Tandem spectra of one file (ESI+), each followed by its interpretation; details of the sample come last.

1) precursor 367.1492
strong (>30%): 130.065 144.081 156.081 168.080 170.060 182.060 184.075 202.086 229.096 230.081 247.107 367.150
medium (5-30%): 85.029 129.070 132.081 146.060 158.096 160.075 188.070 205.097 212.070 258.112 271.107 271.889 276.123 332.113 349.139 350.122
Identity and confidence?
The ion at 184.075 would be the monomer if this is a proton-bound dimer. Neutral losses: H2O + NH3 to 332.113, C6H10O5 to 205.097. Candidate ion formulas, none certain: C17H23N2O7+ 0.90; C18H27N2O2S2+ 0.08. The first would be C17H22N2O7 as [M+H]+. Assuming C17H23N2O7+: main product ions: 349.139 C17H21N2O6+, 332.113 C17H18NO6+, 276.123 C15H18NO4+, 258.112 C15H16NO3+, 247.107 C13H15N2O3+, 230.081 C13H12NO3+, 205.097 C11H13N2O2+, 202.086 C12H12NO2+, 188.070 C11H10NO2+, 184.075 C12H10NO+, 182.060 C12H8NO+, 170.060 C11H8NO+, 168.080 C12H10N+, 160.075 C10H10NO+, 158.096 C11H12N+, 156.081 C11H10N+, 146.060 C9H8NO+, 144.081 C10H10N+, 132.081 C9H10N+, 130.065 C9H8N+, 129.070 C10H9+, 85.029 C4H5O2+. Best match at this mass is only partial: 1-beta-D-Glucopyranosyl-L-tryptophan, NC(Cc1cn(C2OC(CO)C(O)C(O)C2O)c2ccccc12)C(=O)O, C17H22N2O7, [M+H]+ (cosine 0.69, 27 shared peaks). tR 0.6 min.

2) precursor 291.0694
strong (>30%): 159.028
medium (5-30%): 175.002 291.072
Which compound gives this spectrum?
Likely Inosine, O=c1nc[nH]c2c1ncn2C1OC(CO)C(O)C1O (C10H12N4O5, [M+Na]+). Class: Purine nucleosides. Confidence 0.80. tR 0.3 min.
Structure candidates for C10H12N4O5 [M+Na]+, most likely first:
Inosine, O=c1nc[nH]c2c1ncn2C1OC(CO)C(O)C1O 80%
other 20%
Peaks:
159.028 = C5H4N4NaO+
291.072 = precursor

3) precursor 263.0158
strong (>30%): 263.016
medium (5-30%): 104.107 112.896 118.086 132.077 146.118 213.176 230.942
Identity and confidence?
Reads as inorganic or metal-containing ion. This scan alone may not settle the call. Confidence 0.78. tR 0.3 min.

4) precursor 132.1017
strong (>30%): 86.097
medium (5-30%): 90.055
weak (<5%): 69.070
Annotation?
[M+H]+ of C6H13NO2; a weak lead is Leucine, CC(C)CC(N)C(=O)O or something close to it. Class: Carboxylic acids and derivatives. Confidence 0.55. tR 0.5 min.
Structure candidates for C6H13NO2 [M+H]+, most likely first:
Leucine, CC(C)CC(N)C(=O)O 55%
Isoleucine, CCC(C)C(N)C(=O)O 6%
other 39%
Peaks:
86.097 = C5H12N+ loss of CH2O2
90.055 = C3H8NO2+ loss of C3H6

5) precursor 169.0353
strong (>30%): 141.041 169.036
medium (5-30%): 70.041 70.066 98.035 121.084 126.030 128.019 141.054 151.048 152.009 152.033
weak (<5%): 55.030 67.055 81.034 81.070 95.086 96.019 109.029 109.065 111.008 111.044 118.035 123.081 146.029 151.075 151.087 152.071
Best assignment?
[M+H]+ of C5H4N4O3; a weak lead is Uric acid, O=c1[nH]c(=O)c2[nH]c(O)nc2[nH]1 or something close to it. Confidence 0.63. tR 0.4 min.
Structure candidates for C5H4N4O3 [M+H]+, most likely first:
Uric acid, O=c1[nH]c(=O)c2[nH]c(O)nc2[nH]1 48%
7-oxido-3,7-dihydropurin-7-ium-2,6-dione, O=c1[nH]c2c(c(=O)[nH]1)[NH+]([O-])C=N2 10%
2,4-dihydro-1H-pyrazolo[4,3-d]pyrimidine-3,5,7-trione, O=c1[nH]c(=O)c2[nH][nH]c(=O)c2[nH]1 4%
3-hydroxy-7H-purine-2,6-dione, O=c1[nH]c(=O)n(O)c2nc[nH]c12 4%
other 34%
Peaks:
55.030 = C2H3N2+
96.019 = C3H2N3O+ loss of C2H3NO2
98.035 = C3H4N3O+ loss of C2HNO2
126.030 = C4H4N3O2+ loss of HNCO
141.041 = C4H5N4O2+ loss of CO
152.033 = C5H4N4O2+•
169.036 = precursor

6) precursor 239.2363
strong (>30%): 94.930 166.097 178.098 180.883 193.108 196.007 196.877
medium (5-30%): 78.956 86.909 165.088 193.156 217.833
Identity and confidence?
Composition C16H31O+; not identified further. This scan alone may not settle the call. Much of the strong signal is not assigned to this ion. tR 0.2 min.

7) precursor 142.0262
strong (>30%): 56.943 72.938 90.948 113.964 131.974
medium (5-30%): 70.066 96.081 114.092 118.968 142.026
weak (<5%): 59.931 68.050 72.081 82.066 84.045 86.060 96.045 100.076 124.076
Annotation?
Reads as inorganic or metal-containing ion. Confidence 0.80. tR 0.7 min.

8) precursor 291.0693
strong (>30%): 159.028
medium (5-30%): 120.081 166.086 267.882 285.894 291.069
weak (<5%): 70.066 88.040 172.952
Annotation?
Likely Inosine, O=c1nc[nH]c2c1ncn2C1OC(CO)C(O)C1O (C10H12N4O5, [M+Na]+). Confidence 0.75. tR 0.7 min.
Structure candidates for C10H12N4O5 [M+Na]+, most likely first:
Inosine, O=c1nc[nH]c2c1ncn2C1OC(CO)C(O)C1O 75%
Allopurinol riboside, OCC1OC(n2ncc3c(O)ncnc32)C(O)C1O 4%
other 21%
Peaks:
120.081 = C8H10N+
159.028 = C5H4N4NaO+
166.086 = C9H12NO2+
291.069 = precursor

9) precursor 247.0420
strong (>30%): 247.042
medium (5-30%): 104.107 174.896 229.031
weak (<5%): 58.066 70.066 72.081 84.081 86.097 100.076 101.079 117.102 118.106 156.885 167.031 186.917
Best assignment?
Neutral losses: H2O to 229.031. Formula: undetermined. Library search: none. tR 0.3 min.

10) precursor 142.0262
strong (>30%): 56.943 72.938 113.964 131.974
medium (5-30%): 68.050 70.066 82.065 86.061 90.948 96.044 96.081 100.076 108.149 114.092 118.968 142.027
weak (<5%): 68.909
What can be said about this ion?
Reads as inorganic or metal-containing ion. Confidence 0.80. tR 0.5 min.

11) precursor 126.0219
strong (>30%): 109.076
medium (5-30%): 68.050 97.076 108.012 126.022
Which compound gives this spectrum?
Best structure, with high confidence: Taurine, NCCS(=O)(=O)O (C2H7NO3S, [M+H]+). Much of the strong signal is not assigned to this ion. tR 0.2 min.

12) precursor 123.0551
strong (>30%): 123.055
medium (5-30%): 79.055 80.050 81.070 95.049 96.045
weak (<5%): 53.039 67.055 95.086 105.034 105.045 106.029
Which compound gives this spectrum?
Tentatively Nicotinamide, NC(=O)c1cccnc1 (C6H6N2O, [M+H]+). Class: Pyridines and derivatives. Confidence 0.62. tR 0.0 min.
Structure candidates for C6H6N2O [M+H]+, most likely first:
Nicotinamide, NC(=O)c1cccnc1 62%
other 38%
Peaks:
53.039 = C4H5+ loss of C2H2N2O
67.055 = C5H7+ loss of CN2O
80.050 = C5H6N+ loss of HNCO
96.045 = C5H6NO+ loss of HCN
106.029 = C6H4NO+ loss of NH3
123.055 = precursor

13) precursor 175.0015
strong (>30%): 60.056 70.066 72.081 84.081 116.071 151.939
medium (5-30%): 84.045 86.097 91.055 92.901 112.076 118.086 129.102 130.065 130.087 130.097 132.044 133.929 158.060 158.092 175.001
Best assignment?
Formula: undetermined. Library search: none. tR 0.4 min.

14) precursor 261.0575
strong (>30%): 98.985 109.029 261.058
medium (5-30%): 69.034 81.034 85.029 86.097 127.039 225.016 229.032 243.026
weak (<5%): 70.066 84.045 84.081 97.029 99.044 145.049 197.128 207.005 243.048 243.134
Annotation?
Neutral losses: CH4O to 229.032. By mass alone: 109.029 C6H5O2+, 85.029 C4H5O2+, 81.034 C5H5O+, 69.034 C4H5O+. Formula: undetermined. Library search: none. tR 0.6 min.

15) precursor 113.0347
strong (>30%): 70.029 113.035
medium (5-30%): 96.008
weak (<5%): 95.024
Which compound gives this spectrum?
Tentatively Uracil, O=c1cc[nH]c(=O)[nH]1 (C4H4N2O2, [M+H]+). Class: Diazines. Confidence 0.61. tR 0.5 min.
Structure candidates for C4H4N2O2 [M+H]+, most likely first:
Uracil, O=c1cc[nH]c(=O)[nH]1 61%
other 39%
Peaks:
70.029 = C3H4NO+ loss of HNCO
95.024 = C4H3N2O+ loss of H2O
96.008 = C4H2NO2+ loss of NH3
113.035 = precursor

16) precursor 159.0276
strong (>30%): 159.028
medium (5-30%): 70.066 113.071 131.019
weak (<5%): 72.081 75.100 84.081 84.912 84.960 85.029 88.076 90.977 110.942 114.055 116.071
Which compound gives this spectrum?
By mass alone: 85.029 C4H5O2+. Formula: undetermined. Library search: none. tR 0.3 min.

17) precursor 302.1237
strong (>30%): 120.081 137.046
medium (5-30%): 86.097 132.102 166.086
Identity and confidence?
By mass alone: 120.081 C8H10N+, 86.097 C5H12N+. Possible markers: 120.081 (phenylalanine immonium). Candidate ion formulas, none certain: C14H24NO2S2+ 0.17. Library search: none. tR 0.4 min.

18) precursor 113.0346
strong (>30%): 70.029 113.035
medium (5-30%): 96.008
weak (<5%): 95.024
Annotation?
Likely Uracil, O=c1cc[nH]c(=O)[nH]1 (C4H4N2O2, [M+H]+). Confidence 0.80. tR 0.3 min.
Structure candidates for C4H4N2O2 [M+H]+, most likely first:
Uracil, O=c1cc[nH]c(=O)[nH]1 80%
other 20%
Peaks:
70.029 = C3H4NO+ loss of HNCO
95.024 = C4H3N2O+ loss of H2O
96.008 = C4H2NO2+ loss of NH3
113.035 = precursor

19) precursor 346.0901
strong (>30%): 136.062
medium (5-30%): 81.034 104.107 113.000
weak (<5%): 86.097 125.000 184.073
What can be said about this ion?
Tentatively COP(=O)(O)OC1CC(n2cnc3c(N)ncnc32)OC1CO (C11H16N5O6P, [M+H]+). Confidence 0.68. tR 0.6 min.
Structure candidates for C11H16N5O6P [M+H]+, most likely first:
COP(=O)(O)OC1CC(n2cnc3c(N)ncnc32)OC1CO 68%
other 32%
Peaks:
81.034 = C5H5O+
86.097 = C5H12N+
104.107 = C5H14NO+
113.000 = CH6O4P+

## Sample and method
Organism: Golden Syrian hamster
Mass spectrometer: Q Exactive Plus
Study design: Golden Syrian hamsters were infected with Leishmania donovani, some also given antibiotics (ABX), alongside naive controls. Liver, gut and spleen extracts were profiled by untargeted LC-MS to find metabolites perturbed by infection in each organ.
Health: infected with Leishmania donovani
Treatment: no antibiotics
Material: spleen
Method: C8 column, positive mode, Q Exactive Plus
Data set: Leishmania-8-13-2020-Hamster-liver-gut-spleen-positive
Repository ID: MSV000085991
